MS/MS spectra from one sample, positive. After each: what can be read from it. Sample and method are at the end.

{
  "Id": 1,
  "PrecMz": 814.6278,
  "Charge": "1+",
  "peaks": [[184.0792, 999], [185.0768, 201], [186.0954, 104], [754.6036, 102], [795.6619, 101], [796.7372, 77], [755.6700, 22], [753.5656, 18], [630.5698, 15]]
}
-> Best ion formula, uncertain: C46H89NO8P+. This scan alone may not settle the call. Much of the strong signal is not assigned to this ion. RT 1333 s.

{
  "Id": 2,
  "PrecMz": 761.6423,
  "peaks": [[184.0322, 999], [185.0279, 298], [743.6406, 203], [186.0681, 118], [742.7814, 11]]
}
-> Best ion formula, uncertain: C43H88N2O6P+. The selected precursor is its M+2 isotope peak. RT 1335 s.

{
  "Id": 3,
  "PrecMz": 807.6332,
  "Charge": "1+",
  "peaks": [[624.5684, 999], [748.5612, 385, "C42H80NNaO6P+ loss of C3H9N"], [146.9818, 105, "C2H5NaO4P+"], [807.6349, 35, "C45H89N2NaO6P+ (precursor)"], [584.5761, 27], [602.5867, 24]]
}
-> Tentatively the lipid SM 40:2;O2 (C45H89N2O6P, [M+Na]+). RT 1339 s.

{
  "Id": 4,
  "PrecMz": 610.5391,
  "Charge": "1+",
  "peaks": [[313.2259, 999], [575.5026, 803, "C37H67O4+ loss of H2O + NH3"], [337.2394, 460], [593.4483, 292], [339.3020, 43], [263.2645, 40], [311.2980, 34], [331.2287, 28], [245.2486, 10]]
}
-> Best ion formula, uncertain: C37H72NO5+. Likely class: Glycerolipids. RT 1343 s.

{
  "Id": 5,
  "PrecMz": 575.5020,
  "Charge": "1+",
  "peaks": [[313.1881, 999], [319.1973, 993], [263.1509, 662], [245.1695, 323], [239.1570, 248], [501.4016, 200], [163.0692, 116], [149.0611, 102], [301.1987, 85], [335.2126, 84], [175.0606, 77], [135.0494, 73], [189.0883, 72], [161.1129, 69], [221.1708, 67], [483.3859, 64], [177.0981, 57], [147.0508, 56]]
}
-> Ion formula C37H67O4+; adduct and structure open. This scan alone may not settle the call. Much of the strong signal is not assigned to this ion. RT 1344 s.

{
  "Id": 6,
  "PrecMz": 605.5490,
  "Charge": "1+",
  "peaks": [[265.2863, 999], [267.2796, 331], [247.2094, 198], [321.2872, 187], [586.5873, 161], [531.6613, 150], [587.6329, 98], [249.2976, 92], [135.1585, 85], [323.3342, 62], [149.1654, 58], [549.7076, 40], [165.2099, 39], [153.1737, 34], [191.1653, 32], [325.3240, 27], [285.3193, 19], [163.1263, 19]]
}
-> Ion formula C39H73O4+; adduct and structure open. This scan alone may not settle the call. RT 1345 s.

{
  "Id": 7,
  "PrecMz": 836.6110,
  "peaks": [[653.5471, 999], [146.9819, 625, "C2H5NaO4P+"], [777.5390, 578, "C43H79NaO8P+ loss of C3H9N"], [836.6133, 342, "C46H88NNaO8P+ (precursor)"], [631.5663, 338, "C41H75O4+"], [184.0734, 260], [652.5880, 59, "C40H78NO5+ loss of C6H10NaO3P"], [776.5869, 47], [651.5845, 25], [493.2687, 23], [653.6519, 18], [465.2372, 11]]
}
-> Probably PC 38:2, C46H88NO8P, as [M+Na]+. This ion alone may not settle the call. RT 1346 s.

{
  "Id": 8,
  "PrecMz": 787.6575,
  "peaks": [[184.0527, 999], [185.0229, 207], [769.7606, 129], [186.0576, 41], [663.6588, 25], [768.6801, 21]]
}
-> Tentatively the lipid SM 40:2;O2 (C45H89N2O6P, [M+H]+). The selected precursor is its M+2 isotope peak. RT 1347 s.

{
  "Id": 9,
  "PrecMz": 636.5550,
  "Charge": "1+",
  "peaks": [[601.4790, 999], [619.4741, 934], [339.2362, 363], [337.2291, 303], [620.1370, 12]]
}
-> Best ion formula, uncertain: C39H74NO5+. This scan alone may not settle the call. Much of the strong signal is not assigned to this ion. RT 1348 s.

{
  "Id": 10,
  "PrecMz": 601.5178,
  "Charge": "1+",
  "peaks": [[601.5186, 999, "C39H69O4+ (precursor)"], [95.0853, 189, "C7H11+"], [545.4927, 155, "C36H65O3+ loss of C3H4O"], [109.1010, 133, "C8H13+"], [263.2368, 126, "C18H31O+"], [121.1011, 105, "C9H13+"], [135.1168, 101, "C10H15+"], [527.4821, 100, "C36H63O2+ loss of C3H6O2"], [123.1167, 92, "C9H15+"], [97.1009, 64, "C7H13+"], [265.2526, 63, "C18H33O+"], [149.1325, 61, "C11H17+"], [137.1324, 48, "C10H17+"], [107.0853, 45, "C8H11+"], [163.1480, 43, "C12H19+"], [245.2263, 43, "C18H29+"], [93.0696, 40, "C7H9+"], [151.1482, 33, "C11H19+"]]
}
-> Best ion formula, uncertain: C39H69O4+. RT 1350 s.

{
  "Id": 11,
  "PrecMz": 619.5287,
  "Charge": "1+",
  "peaks": [[619.5294, 999, "C39H71O5+ (precursor)"], [527.4819, 582, "C36H63O2+ loss of C3H8O3"], [545.4926, 574, "C36H65O3+ loss of C3H6O2"], [601.5189, 461, "C39H69O4+ loss of H2O"], [95.0853, 225, "C7H11+"], [109.1010, 186, "C8H13+"], [97.1010, 136, "C7H13+"], [123.1168, 130, "C9H15+"], [121.1011, 122, "C9H13+"], [135.1168, 117, "C10H15+"], [509.4722, 98, "C36H61O+ loss of C3H10O4"], [263.2368, 95, "C18H31O+"], [337.2738, 86, "C21H37O3+"], [111.1167, 85, "C8H15+"], [137.1324, 81, "C10H17+"], [149.1324, 78, "C11H17+"], [161.1325, 74, "C12H17+"], [133.1012, 72, "C10H13+"]]
}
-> Best ion formula, uncertain: C39H71O5+. RT 1351 s.

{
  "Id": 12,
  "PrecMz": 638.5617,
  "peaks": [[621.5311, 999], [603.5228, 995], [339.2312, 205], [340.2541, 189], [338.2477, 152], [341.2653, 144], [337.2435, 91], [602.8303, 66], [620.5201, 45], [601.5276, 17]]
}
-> Best ion formula, uncertain: C39H74NO5+. The selected precursor is its M+2 isotope peak. RT 1352 s.

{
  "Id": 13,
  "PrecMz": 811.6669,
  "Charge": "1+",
  "peaks": [[184.0154, 999, "C7H7NO3P+"], [751.5687, 539], [752.5588, 248], [793.6322, 172, "C47H88NO6P+•"], [627.5093, 67, "C37H72O5P+ loss of C10H20N2O"], [750.7513, 40], [628.5461, 37], [184.8964, 13]]
}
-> Probably SM 42:3;O2, C47H91N2O6P, as [M+H]+. This scan alone may not settle the call. RT 1353 s.

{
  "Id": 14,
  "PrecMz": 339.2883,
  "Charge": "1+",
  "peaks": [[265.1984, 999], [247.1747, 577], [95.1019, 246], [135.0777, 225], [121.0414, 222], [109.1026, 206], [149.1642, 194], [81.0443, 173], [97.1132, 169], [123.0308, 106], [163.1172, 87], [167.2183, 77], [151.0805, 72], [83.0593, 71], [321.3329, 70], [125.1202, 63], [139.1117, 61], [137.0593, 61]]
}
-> Ion formula C21H39O3+; adduct and structure open. This scan alone may not settle the call. Much of the strong signal is not assigned to this ion. RT 1354 s.

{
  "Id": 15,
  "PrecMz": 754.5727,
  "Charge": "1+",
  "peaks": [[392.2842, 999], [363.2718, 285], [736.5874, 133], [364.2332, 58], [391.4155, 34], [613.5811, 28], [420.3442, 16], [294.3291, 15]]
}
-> Ion formula C43H81NO7P+; adduct and structure open. Likely class: Glycerophospholipids. This scan alone may not settle the call. RT 1354 s.

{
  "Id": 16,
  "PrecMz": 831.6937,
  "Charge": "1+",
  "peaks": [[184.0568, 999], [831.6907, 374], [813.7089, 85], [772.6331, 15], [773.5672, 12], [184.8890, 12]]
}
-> Best ion formula, uncertain: C47H96N2O7P+. This scan alone may not settle the call. RT 1356 s.

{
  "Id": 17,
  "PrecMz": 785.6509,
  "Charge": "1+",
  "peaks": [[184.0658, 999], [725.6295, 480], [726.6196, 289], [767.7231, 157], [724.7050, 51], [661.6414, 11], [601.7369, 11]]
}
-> Best ion formula, uncertain: C45H90N2O6P+. This scan alone may not settle the call. RT 1358 s.

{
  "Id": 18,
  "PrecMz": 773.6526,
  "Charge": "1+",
  "peaks": [[184.0509, 999, "C12H8O2+•"], [755.7006, 163], [632.6450, 111], [631.7015, 19], [184.8889, 18]]
}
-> Probably PE-Cer 42:1;O2, C44H89N2O6P, as [M+H]+. RT 1362 s.

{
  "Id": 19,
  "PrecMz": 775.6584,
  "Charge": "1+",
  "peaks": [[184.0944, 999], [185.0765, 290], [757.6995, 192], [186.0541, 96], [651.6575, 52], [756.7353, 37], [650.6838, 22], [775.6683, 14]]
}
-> Best ion formula, uncertain: C44H90N2O6P+. The selected precursor is its M+2 isotope peak. RT 1365 s.

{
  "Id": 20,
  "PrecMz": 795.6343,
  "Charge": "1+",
  "peaks": [[612.5688, 999], [736.5624, 341, "C41H80NNaO6P+ loss of C3H9N"], [146.9819, 128, "C2H5NaO4P+"], [572.5771, 29], [590.5873, 22], [795.6377, 21, "C44H89N2NaO6P+ (precursor)"]]
}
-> C44H89N2NaO6P+; most likely C44H89N2O6P as [M+Na]+. No structure assigned. RT 1365 s.

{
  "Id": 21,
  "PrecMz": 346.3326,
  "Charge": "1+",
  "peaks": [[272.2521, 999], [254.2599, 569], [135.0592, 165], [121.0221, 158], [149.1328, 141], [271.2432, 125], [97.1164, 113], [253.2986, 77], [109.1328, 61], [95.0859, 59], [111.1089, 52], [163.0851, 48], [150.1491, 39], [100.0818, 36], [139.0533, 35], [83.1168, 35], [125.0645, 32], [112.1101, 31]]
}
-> Small ions: 95.0859 C7H11+. RT 1366 s.

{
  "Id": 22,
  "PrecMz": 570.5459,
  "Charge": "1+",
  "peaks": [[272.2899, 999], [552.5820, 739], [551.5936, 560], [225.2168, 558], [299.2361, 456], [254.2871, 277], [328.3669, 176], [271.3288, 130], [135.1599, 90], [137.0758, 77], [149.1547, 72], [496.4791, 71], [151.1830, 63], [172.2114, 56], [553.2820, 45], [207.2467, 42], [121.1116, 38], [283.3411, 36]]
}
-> Best ion formula, uncertain: C35H72NO4+. This scan alone may not settle the call. Much of the strong signal is not assigned to this ion. RT 1370 s.

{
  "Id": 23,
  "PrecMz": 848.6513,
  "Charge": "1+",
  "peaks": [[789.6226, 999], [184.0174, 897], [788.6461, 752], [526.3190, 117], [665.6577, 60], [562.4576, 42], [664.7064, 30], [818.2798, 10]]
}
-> Ion formula C50H91NO7P+; adduct and structure open. This scan alone may not settle the call. RT 1370 s.

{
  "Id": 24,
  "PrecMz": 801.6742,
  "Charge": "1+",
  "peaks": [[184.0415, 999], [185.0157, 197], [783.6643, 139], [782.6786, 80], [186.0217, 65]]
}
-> Best ion formula, uncertain: C46H92N2O6P+. The selected precursor is its M+2 isotope peak. RT 1373 s.

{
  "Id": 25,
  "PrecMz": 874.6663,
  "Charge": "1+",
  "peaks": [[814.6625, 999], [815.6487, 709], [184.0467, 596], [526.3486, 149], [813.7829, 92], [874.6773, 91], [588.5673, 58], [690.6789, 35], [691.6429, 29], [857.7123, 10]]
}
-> Best ion formula, uncertain: C52H93NO7P+. This scan alone may not settle the call. RT 1380 s.

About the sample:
Sample origin: Homo sapiens
Acquired on: LTQ Velos ETD
Material: blood plasma
Clinical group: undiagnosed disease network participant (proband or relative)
Method: LC-MS/MS lipidomics positive mode
Data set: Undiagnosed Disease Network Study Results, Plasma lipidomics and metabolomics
